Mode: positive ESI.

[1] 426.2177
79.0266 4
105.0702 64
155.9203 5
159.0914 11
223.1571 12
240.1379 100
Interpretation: Small ions: 159.0914 C10H11N2+, 105.0702 C8H9+. Formula candidates: C27H28N3O2+, score 0.40. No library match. It comes off at 3.5 min.

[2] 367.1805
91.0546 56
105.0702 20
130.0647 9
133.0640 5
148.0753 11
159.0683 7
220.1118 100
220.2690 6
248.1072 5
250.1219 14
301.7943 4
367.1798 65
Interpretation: Formula candidates: C25H23N2O+, score 0.76. The first would be C25H22N2O as [M+H]+. If C25H23N2O+: peaks explained: 250.1219 C17H16NO+, 248.1072 C17H14NO+, 220.1118 C16H14N+, 148.0753 C9H10NO+, 133.0640 C9H9O+, 130.0647 C9H8N+, 105.0702 C8H9+, 91.0546 C7H7+. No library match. It comes off at 3.5 min.

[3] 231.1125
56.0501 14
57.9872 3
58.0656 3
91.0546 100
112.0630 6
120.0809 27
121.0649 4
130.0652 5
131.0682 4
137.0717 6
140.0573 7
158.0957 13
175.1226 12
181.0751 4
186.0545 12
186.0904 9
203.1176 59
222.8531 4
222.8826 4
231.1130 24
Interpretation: C13H15N2O2+; most likely C13H14N2O2 as [M+H]+. No structure assigned. It comes off at 2.0 min.
Ranked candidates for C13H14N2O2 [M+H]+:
6-benzyl-4,7-diazaspiro[2.5]octane-5,8-dione, O=C1NC2(CC2)C(=O)NC1Cc1ccccc1: 0.11
3-benzyl-6-ethylidenepiperazine-2,5-dione, CC=C1NC(=O)C(Cc2ccccc2)NC1=O (in silico): 0.08
Streptodiketopiperazine B, C=C1NC(=O)C(Cc2ccccc2)N(C)C1=O: 0.03
something else: 0.78
Fragment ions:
56.0501: C3H6N+ (C10H9NO2 lost)
91.0546: C7H7+ (C6H8N2O2 lost)
120.0809: C8H10N+ (C5H5NO2 lost)
121.0649: C8H9O+ (C5H6N2O lost)
130.0652: C9H8N+ (C4H7NO2 lost)
137.0717: C7H9N2O+ (C6H6O lost)
158.0957: C11H12N+ (C2H3NO2 lost)
175.1226: C11H15N2+ (C2O2 lost)
186.0545: C11H8NO2+ (C2H7N lost)
203.1176: C12H15N2O+ (CO lost)
231.1130: precursor

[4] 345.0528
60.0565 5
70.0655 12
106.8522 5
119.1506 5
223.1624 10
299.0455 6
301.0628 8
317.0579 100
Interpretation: Neutral losses: CO to 317.0579. Small ions: 70.0655 C4H8N+. No confident formula. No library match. It comes off at 2.2 min.

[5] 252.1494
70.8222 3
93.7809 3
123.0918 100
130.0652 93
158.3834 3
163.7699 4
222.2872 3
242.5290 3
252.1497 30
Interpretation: C16H18N3+; most likely C16H17N3 as [M+H]+. No structure assigned. It comes off at 3.9 min.
Fragment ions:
123.0918: C7H11N2+ (C9H7N lost)
130.0652: C9H8N+ (C7H10N2 lost)
252.1497: precursor

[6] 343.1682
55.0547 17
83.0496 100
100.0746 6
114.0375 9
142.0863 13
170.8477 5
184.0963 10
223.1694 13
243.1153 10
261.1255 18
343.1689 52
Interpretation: Ion formula probably C16H27N2O4S+. It comes off at 2.9 min.
Fragment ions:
55.0547: C4H7+
83.0496: C5H7O+
114.0375: C5H8NS+
142.0863: C7H12NO2+
184.0963: C9H14NO3+ (C7H13NOS lost)
223.1694: C14H23O2+ (C2H4N2O2S lost)
343.1689: precursor

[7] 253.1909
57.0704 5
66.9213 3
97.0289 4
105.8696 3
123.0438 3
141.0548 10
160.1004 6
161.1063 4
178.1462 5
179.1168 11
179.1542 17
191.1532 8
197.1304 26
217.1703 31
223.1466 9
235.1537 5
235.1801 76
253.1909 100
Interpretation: C14H25N2O2+; most likely C14H24N2O2 as [M+H]+. No structure assigned. A better scan would help confirm this. It comes off at 3.1 min.
Fragment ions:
57.0704: C4H9+ (C10H16N2O2 lost)
97.0289: C5H5O2+ (C9H20N2 lost)
123.0438: C7H7O2+ (C7H18N2 lost)
179.1542: C11H19N2+ (C3H6O2 lost)
217.1703: C14H21N2+ (2 H2O lost)
235.1801: C14H23N2O+ (H2O lost)
253.1909: precursor

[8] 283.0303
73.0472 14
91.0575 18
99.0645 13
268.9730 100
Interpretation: Reads as inorganic or metal-containing ion. A better scan would help confirm this. It comes off at 2.5 min.

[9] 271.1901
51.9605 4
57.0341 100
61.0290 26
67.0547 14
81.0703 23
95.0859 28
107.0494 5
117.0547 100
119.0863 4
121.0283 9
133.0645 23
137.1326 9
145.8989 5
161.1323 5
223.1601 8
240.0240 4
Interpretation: C15H27O4+; most likely C15H26O4 as [M+H]+. No structure assigned. It comes off at 4.2 min.
Fragment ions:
57.0341: C3H5O+
61.0290: C2H5O2+
67.0547: C5H7+
81.0703: C6H9+ (C9H18O4 lost)
95.0859: C7H11+ (C8H16O4 lost)
107.0494: C7H7O+ (C8H20O3 lost)
117.0547: C5H9O3+ (C10H18O lost)
119.0863: C9H11+ (C6H16O4 lost)
121.0283: C7H5O2+ (C8H22O2 lost)
133.0645: C9H9O+ (C6H18O3 lost)
137.1326: C10H17+ (C5H10O4 lost)
161.1323: C12H17+ (C3H10O4 lost)

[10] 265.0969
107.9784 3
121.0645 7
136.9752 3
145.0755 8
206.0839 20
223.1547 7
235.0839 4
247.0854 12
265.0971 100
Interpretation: C16H13N2O2+; most likely C16H12N2O2 as [M+H]+. No structure assigned. A better scan would help confirm this. It comes off at 2.2 min.
Ranked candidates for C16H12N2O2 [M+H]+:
Perlolyrine, OCc1ccc(-c2nccc3c2[nH]c2ccccc23)o1: 0.36
[2-(9H-pyrido[3,4-b]indol-1-yl)furan-3-yl]methanol, OCc1ccoc1-c1nccc2c1[nH]c1ccccc12: 0.24
OCc1ccc(-c2nccc3[nH]c4ccccc4c23)o1: 0.07
[1-(furan-3-yl)-9H-pyrido[3,4-b]indol-7-yl]methanol, OCc1ccc2c(c1)[nH]c1c(-c3ccoc3)nccc12: 0.03
something else: 0.30
Fragment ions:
121.0645: C8H9O+ (C8H4N2O lost)
145.0755: C9H9N2+ (C7H4O2 lost)
206.0839: C14H10N2+•
265.0971: precursor

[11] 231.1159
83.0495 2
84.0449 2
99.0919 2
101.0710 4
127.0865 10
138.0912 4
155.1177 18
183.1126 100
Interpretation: Likely 3-(2-methylsulfanylethyl)-6-propan-2-ylpiperazine-2,5-dione, CSCCC1NC(=O)C(C(C)C)NC1=O or a close isomer (C10H18N2O2S, [M+H]+). It comes off at 1.7 min.
Ranked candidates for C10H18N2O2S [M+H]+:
3-(2-methylsulfanylethyl)-6-propan-2-ylpiperazine-2,5-dione, CSCCC1NC(=O)C(C(C)C)NC1=O: 0.73
something else: 0.27
Fragment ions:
127.0865: C6H11N2O+ (C4H8OS lost)
138.0912: C8H12NO+ (C2H7NOS lost)
155.1177: C8H15N2O+ (C2H4OS lost)
183.1126: C9H15N2O2+ (CH4S lost)

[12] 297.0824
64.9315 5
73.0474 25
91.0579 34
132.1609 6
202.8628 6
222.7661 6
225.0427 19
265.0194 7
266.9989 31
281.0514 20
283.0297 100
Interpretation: Reads as iron adduct ion (FeC10H25O4S+). It comes off at 3.3 min.

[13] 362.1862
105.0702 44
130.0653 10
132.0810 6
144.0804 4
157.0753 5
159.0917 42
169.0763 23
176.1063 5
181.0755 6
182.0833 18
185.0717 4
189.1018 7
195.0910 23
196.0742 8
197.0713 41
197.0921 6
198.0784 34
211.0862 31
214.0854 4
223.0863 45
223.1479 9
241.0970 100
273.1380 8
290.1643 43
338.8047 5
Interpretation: Ion formula probably C22H24N3O2+. It comes off at 3.3 min.
Fragment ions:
105.0702: C8H9+
130.0653: C9H8N+
132.0810: C9H10N+
157.0753: C10H9N2+
159.0917: C10H11N2+
169.0763: C11H9N2+ (C11H15NO2 lost)
176.1063: C11H14NO+ (C11H10N2O lost)
181.0755: C12H9N2+ (C10H15NO2 lost)
182.0833: C12H10N2+•
185.0717: C11H9N2O+ (C11H15NO lost)
189.1018: C11H13N2O+ (C11H11NO lost)
195.0910: C13H11N2+ (C9H13NO2 lost)
197.0713: C12H9N2O+ (C10H15NO lost)
198.0784: C12H10N2O+•
211.0862: C13H11N2O+ (C9H13NO lost)
223.0863: C14H11N2O+ (C8H13NO lost)
223.1479: C17H19+ (C5H5N3O2 lost)
241.0970: C14H13N2O2+ (C8H11N lost)
273.1380: C19H17N2+ (C3H7NO2 lost)

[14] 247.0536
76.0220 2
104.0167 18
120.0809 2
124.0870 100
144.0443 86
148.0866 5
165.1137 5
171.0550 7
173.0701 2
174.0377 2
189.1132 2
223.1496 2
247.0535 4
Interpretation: Small ions: 171.0550 C10H7N2O+. No confident formula. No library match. It comes off at 3.1 min.

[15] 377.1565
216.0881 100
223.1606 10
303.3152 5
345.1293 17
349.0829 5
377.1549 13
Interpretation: [M+H]+ of C16H20N6O5, probably COC(=O)NC(CCc1c(C)nc2n(C)c3nc[nH]c3c(=O)n12)C(=O)OC. It comes off at 1.9 min.
Ranked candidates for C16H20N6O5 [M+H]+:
COC(=O)NC(CCc1c(C)nc2n(C)c3nc[nH]c3c(=O)n12)C(=O)OC: 0.74
something else: 0.26
Fragment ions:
216.0881: C10H10N5O+ from *Cc1c(C)nc2n(C)c3nc[nH]c3c(=O)n12
377.1549: precursor

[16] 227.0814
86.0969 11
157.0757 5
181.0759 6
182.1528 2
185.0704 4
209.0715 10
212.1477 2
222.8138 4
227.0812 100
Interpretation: Ion formula probably C13H11N2O2+. It comes off at 3.1 min.
Ranked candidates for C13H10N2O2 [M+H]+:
Sphecoline G, CC(=O)c1nc(O)cc2c1[nH]c1ccccc12: 0.06
9-aminoacridine-2,4-diol, Nc1c2ccccc2nc2c(O)cc(O)cc12: 0.04
something else: 0.90
Fragment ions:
157.0757: C10H9N2+ (C3H2O2 lost)
181.0759: C12H9N2+ (CH2O2 lost)
185.0704: C11H9N2O+ (C2H2O lost)
209.0715: C13H9N2O+ (H2O lost)
227.0812: precursor

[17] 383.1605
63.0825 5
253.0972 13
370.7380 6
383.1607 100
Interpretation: C16H28N2NaO5S+; most likely C16H28N2O5S as [M+Na]+. No structure assigned. Class: Fatty Acyls. A better scan would help confirm this. It comes off at 2.9 min.
Ranked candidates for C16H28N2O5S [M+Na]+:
CC(C)=CC(=O)SCCNC(=O)CCNC(=O)C(O)C(C)(C)CO: 0.17
something else: 0.83

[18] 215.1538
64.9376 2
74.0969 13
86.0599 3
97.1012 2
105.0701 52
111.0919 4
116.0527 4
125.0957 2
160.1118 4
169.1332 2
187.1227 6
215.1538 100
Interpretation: Ion formula probably C14H19N2+. It comes off at 2.0 min.
Fragment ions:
74.0969: C4H12N+ (C10H7N lost)
97.1012: C7H13+ (C7H6N2 lost)
105.0701: C8H9+ (C6H10N2 lost)
111.0919: C6H11N2+ (C8H8 lost)
160.1118: C11H14N+ (C3H5N lost)
187.1227: C12H15N2+ (C2H4 lost)
215.1538: precursor

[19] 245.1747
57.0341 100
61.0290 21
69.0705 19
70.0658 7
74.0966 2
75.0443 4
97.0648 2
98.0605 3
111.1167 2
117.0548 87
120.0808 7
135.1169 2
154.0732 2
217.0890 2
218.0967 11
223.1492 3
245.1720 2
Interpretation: C13H25O4+; most likely C13H24O4 as [M+H]+. No structure assigned. It comes off at 3.6 min.
Fragment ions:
57.0341: C3H5O+ (C10H20O3 lost)
61.0290: C2H5O2+ (C11H20O2 lost)
69.0705: C5H9+ (C8H16O4 lost)
117.0548: C5H9O3+ (C8H16O lost)

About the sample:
Sample origin: Pseudomonas donghuensis
Acquired on: Q Exactive HF
Genotype: wild type
Strain: SVBP6
Study: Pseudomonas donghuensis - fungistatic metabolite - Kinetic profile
Tags: Natural compounds, rhizobacteria, Membrane protein
